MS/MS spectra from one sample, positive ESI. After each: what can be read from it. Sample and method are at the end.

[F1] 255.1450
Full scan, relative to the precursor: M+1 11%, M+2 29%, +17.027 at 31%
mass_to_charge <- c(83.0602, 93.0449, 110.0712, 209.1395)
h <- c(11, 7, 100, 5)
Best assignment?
Likely histidyl-dl-valine, CC(C)C(NC(=O)C(N)Cc1cnc[nH]1)C(=O)O or a close isomer (C11H18N4O3, [M+H]+). Class: Carboxylic acids and derivatives. Estimated probability 0.79. Elutes at 581 s. Energy setting: 50.
Peak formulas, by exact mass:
  209.1395: C10H17N4O+ (CH2O2 lost)
  110.0712: C5H8N3+
  93.0449: C5H5N2+
  83.0602: C4H7N2+
Possible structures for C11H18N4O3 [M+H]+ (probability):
  histidyl-dl-valine, CC(C)C(NC(=O)C(N)Cc1cnc[nH]1)C(=O)O, p=28%
  valylhistidine, CC(C)C(N)C(=O)NC(Cc1cnc[nH]1)C(=O)O, p=4%
  not listed, p=68%

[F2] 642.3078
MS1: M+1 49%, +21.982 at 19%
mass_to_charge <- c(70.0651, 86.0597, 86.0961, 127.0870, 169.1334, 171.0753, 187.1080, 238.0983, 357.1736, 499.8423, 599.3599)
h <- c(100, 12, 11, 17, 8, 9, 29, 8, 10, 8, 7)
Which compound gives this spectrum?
Ion C27H44N7O11+, likely [M+H]+ of C27H43N7O11; structure open. A better scan would help confirm this. Estimated probability 0.84. Elutes at 579 s. Energy setting: 50.
Peak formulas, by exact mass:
  187.1080: C8H15N2O3+
  171.0753: C7H11N2O3+
  169.1334: C9H17N2O+
  127.0870: C6H11N2O+
  86.0961: C5H12N+
  86.0597: C4H8NO+
  70.0651: C4H8N+

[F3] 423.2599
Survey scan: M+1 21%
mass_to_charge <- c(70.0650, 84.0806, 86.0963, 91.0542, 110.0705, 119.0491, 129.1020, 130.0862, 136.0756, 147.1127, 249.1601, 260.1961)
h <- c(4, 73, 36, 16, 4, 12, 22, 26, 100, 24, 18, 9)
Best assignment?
[M+H]+ of C21H34N4O5; a weak lead is tyrosylisoleucyllysine, CCC(C)C(NC(=O)C(N)Cc1ccc(O)cc1)C(=O)NC(CCCCN)C(=O)O or something close to it. Class: Polypeptides. Estimated probability 0.53. Elutes at 581 s. Energy setting: 50.
Peak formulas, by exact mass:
  260.1961: C12H26N3O3+
  249.1601: C14H21N2O2+
  147.1127: C6H15N2O2+
  136.0756: C8H10NO+
  130.0862: C6H12NO2+
  129.1020: C6H13N2O+
  119.0491: C8H7O+
  91.0542: C7H7+
  86.0963: C5H12N+
  84.0806: C5H10N+
  70.0650: C4H8N+
Possible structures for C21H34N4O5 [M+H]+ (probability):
  tyrosylleucyllysine, CC(C)CC(NC(=O)C(N)Cc1ccc(O)cc1)C(=O)NC(CCCCN)C(=O)O, p=18%
  tyrosylisoleucyllysine, CCC(C)C(NC(=O)C(N)Cc1ccc(O)cc1)C(=O)NC(CCCCN)C(=O)O, p=4%
  not listed, p=78%

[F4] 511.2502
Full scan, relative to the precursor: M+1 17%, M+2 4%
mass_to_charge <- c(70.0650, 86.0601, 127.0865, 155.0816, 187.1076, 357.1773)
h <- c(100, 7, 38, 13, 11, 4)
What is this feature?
[M+H]+ of C22H34N6O8; a weak lead is CC(NC(=O)C1CCCN1C(=O)CNC(=O)C1CC(O)CN1C(=O)C1CCCN1C(=O)CN)C(=O)O or something close to it. Class: Polypeptides. Estimated probability 0.54. Elutes at 583 s. Energy setting: 50.
Peak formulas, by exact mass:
  357.1773: C15H25N4O6+
  187.1076: C8H15N2O3+
  155.0816: C7H11N2O2+
  127.0865: C6H11N2O+
  86.0601: C4H8NO+
  70.0650: C4H8N+
Possible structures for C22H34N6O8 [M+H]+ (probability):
  CC(NC(=O)C1CCCN1C(=O)CNC(=O)C1CC(O)CN1C(=O)C1CCCN1C(=O)CN)C(=O)O, p=54%
  not listed, p=46%

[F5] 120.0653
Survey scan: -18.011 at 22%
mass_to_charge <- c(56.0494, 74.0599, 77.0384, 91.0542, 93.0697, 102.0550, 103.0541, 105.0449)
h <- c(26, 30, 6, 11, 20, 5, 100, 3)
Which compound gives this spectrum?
Composition C4H10NO3+; not identified further. Elutes at 580 s. Energy setting: 50.

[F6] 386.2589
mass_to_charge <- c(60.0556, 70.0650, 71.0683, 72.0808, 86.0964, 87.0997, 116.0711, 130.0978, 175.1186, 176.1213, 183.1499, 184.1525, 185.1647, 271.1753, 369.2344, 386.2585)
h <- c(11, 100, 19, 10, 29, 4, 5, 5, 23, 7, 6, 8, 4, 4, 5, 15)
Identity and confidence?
Ion C17H33N6O4+, likely [M+H]+ of C17H32N6O4; structure open. Class: Polypeptides. What was isolated is the M+1 isotope of that ion. Estimated probability 0.92. Elutes at 581 s. Energy setting: 50.

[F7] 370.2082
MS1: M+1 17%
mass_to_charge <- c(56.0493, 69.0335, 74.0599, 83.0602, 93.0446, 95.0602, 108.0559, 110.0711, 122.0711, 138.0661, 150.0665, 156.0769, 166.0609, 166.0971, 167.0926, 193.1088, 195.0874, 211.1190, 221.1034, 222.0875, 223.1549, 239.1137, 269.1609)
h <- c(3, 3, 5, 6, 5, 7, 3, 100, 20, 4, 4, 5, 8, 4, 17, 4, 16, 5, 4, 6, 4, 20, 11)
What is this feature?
[M+H]+ of C16H27N5O5; a weak lead is CCC(C)C(NC(=O)C(Cc1cnc[nH]1)NC(=O)C(N)C(C)O)C(=O)O or something close to it. Class: Polypeptides. Estimated probability 0.51. Elutes at 582 s. Energy setting: 50.
Peak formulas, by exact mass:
  269.1609: C12H21N4O3+
  239.1137: C10H15N4O3+
  223.1549: C11H19N4O+
  222.0875: C10H12N3O3+
  211.1190: C9H15N4O2+
  195.0874: C8H11N4O2+
  167.0926: C7H11N4O+
  166.0971: C8H12N3O+
  166.0609: C7H8N3O2+
  156.0769: C6H10N3O2+
  150.0665: C7H8N3O+
  138.0661: C6H8N3O+
  122.0711: C6H8N3+
  110.0711: C5H8N3+
  95.0602: C5H7N2+
  93.0446: C5H5N2+
  83.0602: C4H7N2+
  74.0599: C3H8NO+

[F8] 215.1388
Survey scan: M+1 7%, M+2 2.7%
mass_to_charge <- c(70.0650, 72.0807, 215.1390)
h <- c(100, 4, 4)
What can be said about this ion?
[M+H]+ of C10H18N2O3; a weak lead is H-Pro-Val-OH, CC(C)C(NC(=O)C1CCCN1)C(=O)O or something close to it. Class: Carboxylic acids and derivatives. Estimated probability 0.55. Elutes at 584 s. Energy setting: 50.
Peak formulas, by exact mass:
  215.1390: C10H19N2O3+ precursor
  70.0650: C4H8N+
Possible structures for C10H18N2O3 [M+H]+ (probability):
  H-Pro-Val-OH, CC(C)C(NC(=O)C1CCCN1)C(=O)O, p=39%
  not listed, p=61%

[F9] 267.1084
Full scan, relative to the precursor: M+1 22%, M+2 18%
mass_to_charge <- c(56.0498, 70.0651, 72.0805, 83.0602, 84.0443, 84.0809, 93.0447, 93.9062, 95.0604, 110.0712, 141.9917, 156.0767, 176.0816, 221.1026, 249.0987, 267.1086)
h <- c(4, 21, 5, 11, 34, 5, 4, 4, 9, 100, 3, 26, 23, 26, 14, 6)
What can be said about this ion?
[M+H]+ of C11H14N4O4; a weak lead is O=C1CCC(C(=O)NC(Cc2cnc[nH]2)C(=O)O)N1 or something close to it. Class: Carboxylic acids and derivatives. Estimated probability 0.52. Elutes at 583 s. Energy setting: 50.
Peak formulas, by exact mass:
  267.1086: C11H15N4O4+ precursor
  249.0987: C11H13N4O3+ (H2O lost)
  221.1026: C10H13N4O2+ (CH2O2 lost)
  176.0816: C9H10N3O+ (C2H5NO3 lost)
  156.0767: C6H10N3O2+
  110.0712: C5H8N3+
  95.0604: C5H7N2+
  93.0447: C5H5N2+
  84.0809: C5H10N+
  84.0443: C4H6NO+
  83.0602: C4H7N2+
  72.0805: C4H10N+
  70.0651: C4H8N+
Possible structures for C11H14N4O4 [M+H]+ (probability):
  O=C1CCC(C(=O)NC(Cc2cnc[nH]2)C(=O)O)N1, p=37%
  not listed, p=63%

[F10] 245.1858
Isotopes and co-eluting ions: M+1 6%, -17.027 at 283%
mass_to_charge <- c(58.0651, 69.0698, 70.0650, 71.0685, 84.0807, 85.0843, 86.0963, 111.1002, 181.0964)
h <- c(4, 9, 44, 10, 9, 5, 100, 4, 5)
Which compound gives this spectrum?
[M+H]+ of C12H24N2O3; a weak lead is H-Leu-Ile-OH, CCC(C)C(NC(=O)C(N)CC(C)C)C(=O)O or something close to it. Class: Carboxylic acids and derivatives. Estimated probability 0.56. Elutes at 580 s. Energy setting: 50.
Peak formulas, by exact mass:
  86.0963: C5H12N+
  84.0807: C5H10N+
  70.0650: C4H8N+
  69.0698: C5H9+

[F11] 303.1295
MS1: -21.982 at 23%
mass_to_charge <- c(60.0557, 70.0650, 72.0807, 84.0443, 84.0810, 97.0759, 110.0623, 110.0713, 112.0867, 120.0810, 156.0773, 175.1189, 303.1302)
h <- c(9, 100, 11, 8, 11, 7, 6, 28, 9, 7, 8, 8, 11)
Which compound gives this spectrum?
Ion C11H19N4O6+, likely [M+H]+ of C11H18N4O6; structure open. Class: Carboxylic acids and derivatives. A better scan would help confirm this. Estimated probability 0.92. Elutes at 582 s. Energy setting: 50.
Peak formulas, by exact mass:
  303.1302: C11H19N4O6+ precursor
  175.1189: C6H15N4O2+
  156.0773: C6H10N3O2+
  120.0810: C8H10N+
  112.0867: C5H10N3+
  110.0713: C5H8N3+
  97.0759: C5H9N2+
  84.0810: C5H10N+
  84.0443: C4H6NO+
  72.0807: C4H10N+
  70.0650: C4H8N+
Possible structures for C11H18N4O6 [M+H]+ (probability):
  N=C(N)NCCCC(NC(=O)C(=O)CCC(=O)O)C(=O)O (in silico), p=7%
  N=C(N)NCCCC(NC(=O)CCC(=O)C(=O)O)C(=O)O (in silico), p=7%
  NC(N)=NCCCC(N)C(=O)OC(=O)CCC(=O)C(=O)O, p=3%
  not listed, p=83%

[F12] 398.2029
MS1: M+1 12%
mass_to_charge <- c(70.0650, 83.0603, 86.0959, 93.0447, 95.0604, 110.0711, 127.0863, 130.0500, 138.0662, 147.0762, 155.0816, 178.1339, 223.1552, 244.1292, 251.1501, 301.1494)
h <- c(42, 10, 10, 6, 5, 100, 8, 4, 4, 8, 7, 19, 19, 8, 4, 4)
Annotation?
[M+H]+ of C17H27N5O6; a weak lead is CC(C)CC(NC(=O)C(N)Cc1cnc[nH]1)C(=O)NC(CCC(=O)O)C(=O)O or something close to it. Class: Polypeptides. Estimated probability 0.52. Elutes at 582 s. Energy setting: 50.
Peak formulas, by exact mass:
  301.1494: C12H21N4O5+ (C5H7NO lost)
  244.1292: C10H18N3O4+
  223.1552: C11H19N4O+
  178.1339: C10H16N3+
  155.0816: C7H11N2O2+
  147.0762: C5H11N2O3+
  127.0863: C6H11N2O+
  110.0711: C5H8N3+
  95.0604: C5H7N2+
  93.0447: C5H5N2+
  86.0959: C5H12N+
  83.0603: C4H7N2+
  70.0650: C4H8N+

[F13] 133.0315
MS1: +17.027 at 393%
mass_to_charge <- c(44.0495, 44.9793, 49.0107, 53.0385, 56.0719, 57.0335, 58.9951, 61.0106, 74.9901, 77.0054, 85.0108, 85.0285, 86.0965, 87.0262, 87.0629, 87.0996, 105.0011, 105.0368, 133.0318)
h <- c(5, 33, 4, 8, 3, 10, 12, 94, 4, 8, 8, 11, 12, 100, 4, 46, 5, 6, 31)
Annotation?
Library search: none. No formula scored well. Losses from the precursor: CH2O2 to 87.0262, CH4S to 85.0285. Small ions: 85.0285 C4H5O2+, 57.0335 C3H5O+, 53.0385 C4H5+. Elutes at 583 s. Energy setting: 50.

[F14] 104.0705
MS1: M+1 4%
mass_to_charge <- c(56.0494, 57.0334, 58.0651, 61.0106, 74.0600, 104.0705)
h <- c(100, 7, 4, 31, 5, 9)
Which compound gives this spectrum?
Ion C4H10NO2+, likely [M+H]+ of C4H9NO2; structure open. Estimated probability 0.86. Elutes at 580 s. Energy setting: 50.
Peak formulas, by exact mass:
  104.0705: C4H10NO2+ precursor
  74.0600: C3H8NO+ (CH2O lost)
  57.0334: C3H5O+ (CH5NO lost)
  56.0494: C3H6N+ (CH4O2 lost)
Possible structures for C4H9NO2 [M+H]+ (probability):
  (3-aminooxetan-3-yl)methanol, NC1(CO)COC1, p=11%
  not listed, p=89%

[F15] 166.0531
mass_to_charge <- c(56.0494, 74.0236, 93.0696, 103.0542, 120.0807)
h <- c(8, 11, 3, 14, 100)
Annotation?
Tentative composition C5H12NO3S+. A better scan would help confirm this. Much of the strong signal is not assigned to this ion. The spectrum may be mixed. Elutes at 579 s. Energy setting: 50.

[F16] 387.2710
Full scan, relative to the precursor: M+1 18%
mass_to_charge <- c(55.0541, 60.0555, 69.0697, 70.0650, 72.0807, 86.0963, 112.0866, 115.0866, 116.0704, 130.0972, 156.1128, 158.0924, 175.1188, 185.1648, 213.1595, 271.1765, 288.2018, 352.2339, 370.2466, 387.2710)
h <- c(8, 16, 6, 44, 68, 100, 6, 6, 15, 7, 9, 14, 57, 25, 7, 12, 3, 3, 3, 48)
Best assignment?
[M+H]+ of C17H34N6O4; a weak lead is VIR, CCC(C)C(NC(=O)C(N)C(C)C)C(=O)NC(CCCN=C(N)N)C(=O)O or something close to it. Class: Polypeptides. Estimated probability 0.52. Elutes at 582 s. Energy setting: 50.
Peak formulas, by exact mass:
  387.2710: C17H35N6O4+ precursor
  271.1765: C12H23N4O3+
  213.1595: C11H21N2O2+
  185.1648: C10H21N2O+
  175.1188: C6H15N4O2+
  158.0924: C6H12N3O2+
  156.1128: C7H14N3O+
  130.0972: C5H12N3O+
  116.0704: C5H10NO2+
  115.0866: C5H11N2O+
  112.0866: C5H10N3+
  86.0963: C5H12N+
  72.0807: C4H10N+
  70.0650: C4H8N+
  69.0697: C5H9+
  55.0541: C4H7+
Possible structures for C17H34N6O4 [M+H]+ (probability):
  VIR, CCC(C)C(NC(=O)C(N)C(C)C)C(=O)NC(CCCN=C(N)N)C(=O)O, p=18%
  valylleucylarginine, CC(C)CC(NC(=O)C(N)C(C)C)C(=O)NC(CCCN=C(N)N)C(=O)O, p=10%
  not listed, p=72%

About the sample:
Organism: Escherichia coli
Instrument: Thermo Orbitrap Exploris 240
Strain: clinical isolate
Material: culture supernatant
Time: 4 h
Treatment: untreated growth control
Project: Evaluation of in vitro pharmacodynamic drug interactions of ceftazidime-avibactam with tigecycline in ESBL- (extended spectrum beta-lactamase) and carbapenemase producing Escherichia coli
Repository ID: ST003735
